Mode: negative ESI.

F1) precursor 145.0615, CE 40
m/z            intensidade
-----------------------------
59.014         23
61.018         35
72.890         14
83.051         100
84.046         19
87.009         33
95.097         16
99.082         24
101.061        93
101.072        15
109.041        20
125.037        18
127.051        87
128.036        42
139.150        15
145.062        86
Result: The ion is C5H9N2O3-. RT = 10.3 min

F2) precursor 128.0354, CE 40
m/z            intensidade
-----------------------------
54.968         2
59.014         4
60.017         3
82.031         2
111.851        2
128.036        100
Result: The ion is C5H6NO3-. RT = 10.4 min

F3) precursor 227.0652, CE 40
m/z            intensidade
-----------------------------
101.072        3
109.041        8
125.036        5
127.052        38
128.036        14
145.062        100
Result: Small ions: 145.062 C5H9N2O3-, 128.036 C5H6NO3-, 127.052 C5H7N2O2-. RT = 10.4 min

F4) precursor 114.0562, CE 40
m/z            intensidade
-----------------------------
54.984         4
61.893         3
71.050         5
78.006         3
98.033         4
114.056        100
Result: Likely formula C5H9NO2 ([M-H]-, ion C5H8NO2-). RT = 10.4 min

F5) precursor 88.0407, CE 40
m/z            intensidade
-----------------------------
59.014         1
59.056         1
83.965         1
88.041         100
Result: Likely formula C3H7NO2 ([M-H]-, ion C3H6NO2-). RT = 10.5 min

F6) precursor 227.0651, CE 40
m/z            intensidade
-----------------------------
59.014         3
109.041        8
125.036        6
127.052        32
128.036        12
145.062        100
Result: Small ions: 145.062 C5H9N2O3-, 128.036 C5H6NO3-, 127.052 C5H7N2O2-. RT = 10.7 min

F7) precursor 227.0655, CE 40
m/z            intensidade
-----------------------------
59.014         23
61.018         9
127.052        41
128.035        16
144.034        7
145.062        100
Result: Small ions: 145.062 C5H9N2O3-, 128.035 C5H6NO3-, 127.052 C5H7N2O2-, 59.014 C2H3O2-. RT = 11.0 min

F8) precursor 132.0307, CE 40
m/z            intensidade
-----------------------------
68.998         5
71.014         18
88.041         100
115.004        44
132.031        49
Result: Tentatively Aspartic acid, NC(CC(=O)O)C(=O)O or a related isomer (C4H7NO4, [M-H]-). A better scan would help confirm this. Confidence 0.51. RT = 11.2 min.
Structure candidates for C4H7NO4 [M-H]-, most likely first: Aspartic acid, NC(CC(=O)O)C(=O)O: 0.43 | something else: 0.57
Peaks: 132.031 precursor | 115.004 C4H3O4- loss of NH3 | 88.041 C3H6NO2- loss of CO2 | 71.014 C3H3O2- loss of CH3NO2 | 68.998 C3HO2- loss of CH5NO2

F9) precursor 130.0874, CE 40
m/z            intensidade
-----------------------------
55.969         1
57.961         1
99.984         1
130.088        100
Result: The ion is C6H12NO2-. RT = 11.3 min

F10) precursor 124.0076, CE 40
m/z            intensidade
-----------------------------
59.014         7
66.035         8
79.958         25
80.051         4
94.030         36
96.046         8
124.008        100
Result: The ion is C2H6NO3S-. The spectrum may be mixed. RT = 11.4 min

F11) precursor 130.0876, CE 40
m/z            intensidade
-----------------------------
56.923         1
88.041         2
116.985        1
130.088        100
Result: The ion is C6H12NO2-. RT = 11.5 min

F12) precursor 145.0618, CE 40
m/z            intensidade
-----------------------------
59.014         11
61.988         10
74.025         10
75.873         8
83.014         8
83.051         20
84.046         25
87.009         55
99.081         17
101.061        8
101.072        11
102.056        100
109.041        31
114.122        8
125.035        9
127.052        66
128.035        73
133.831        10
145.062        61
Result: Losses from the precursor: NH3 to 128.035, H2O to 127.052, 2 H2O to 109.041, HNCO to 102.056. Small ions: 128.035 C5H6NO3-, 127.052 C5H7N2O2-, 102.056 C4H8NO2-, 101.072 C4H9N2O-, 87.009 C3H3O3-, 84.046 C4H6NO-, 83.014 C4H3O2-, 74.025 C2H4NO2-, 59.014 C2H3O2-. RT = 11.6 min

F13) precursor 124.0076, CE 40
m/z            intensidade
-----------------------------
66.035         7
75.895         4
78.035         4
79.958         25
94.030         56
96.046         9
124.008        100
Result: The ion is C2H6NO3S-. The spectrum may be mixed. RT = 11.6 min

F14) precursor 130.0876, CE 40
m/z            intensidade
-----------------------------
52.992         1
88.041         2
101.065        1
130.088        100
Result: The ion is C6H12NO2-. RT = 11.7 min

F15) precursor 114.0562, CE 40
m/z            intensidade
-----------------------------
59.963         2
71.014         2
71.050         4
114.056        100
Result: Likely formula C5H9NO2 ([M-H]-, ion C5H8NO2-). Confidence 0.72. RT = 11.8 min.
Peaks: 114.056 precursor | 71.050 C4H7O- loss of HNCO | 71.014 C3H3O2- loss of C2H5N

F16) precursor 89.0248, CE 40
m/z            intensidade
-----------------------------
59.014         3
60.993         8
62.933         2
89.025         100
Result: Likely formula C3H6O3 ([M-H]-, ion C3H5O3-). Confidence 0.78. RT = 11.8 min.
Structure candidates for C3H6O3 [M-H]-, most likely first: Methoxyacetic acid, COCC(=O)O: 0.30 | Glyceraldehyde, O=CC(O)CO: 0.11 | oxetane-2,2-diol, OC1(O)CCO1: 0.10 | something else: 0.49
Peaks: 89.025 precursor | 60.993 CHO3- loss of C2H4 | 59.014 C2H3O2- loss of CH2O

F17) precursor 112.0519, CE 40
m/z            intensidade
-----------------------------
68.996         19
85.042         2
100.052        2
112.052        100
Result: Likely formula C4H7N3O ([M-H]-, ion C4H6N3O-). RT = 11.9 min

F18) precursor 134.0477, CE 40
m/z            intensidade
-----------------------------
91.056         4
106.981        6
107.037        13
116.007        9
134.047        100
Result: The ion is C5H4N5-. RT = 11.9 min

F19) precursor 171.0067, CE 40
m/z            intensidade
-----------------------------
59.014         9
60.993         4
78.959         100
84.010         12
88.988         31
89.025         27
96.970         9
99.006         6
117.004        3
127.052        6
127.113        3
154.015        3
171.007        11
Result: Best ion formula, uncertain: C3H8O6P-. Confidence 0.83. The spectrum may be mixed. RT = 12.0 min.
Peaks: 171.007 precursor | 96.970 H2O4P- loss of C3H6O2 | 89.025 C3H5O3- loss of H3O3P | 78.959 O3P- loss of C3H8O3 | 60.993 CHO3- | 59.014 C2H3O2-

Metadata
Source: Mus musculus
Acquired on: Thermo Q Exactive Plus Orbitrap
Study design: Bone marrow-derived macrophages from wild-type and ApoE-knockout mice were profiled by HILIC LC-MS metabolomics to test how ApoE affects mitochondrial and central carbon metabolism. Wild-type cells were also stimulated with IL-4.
Sample: treatment: untreated; material: bone marrow-derived macrophages; genotype: wild type; chromatography: HILIC; XBridge Amide (100 x 4.6mm, 3.5um)
Title: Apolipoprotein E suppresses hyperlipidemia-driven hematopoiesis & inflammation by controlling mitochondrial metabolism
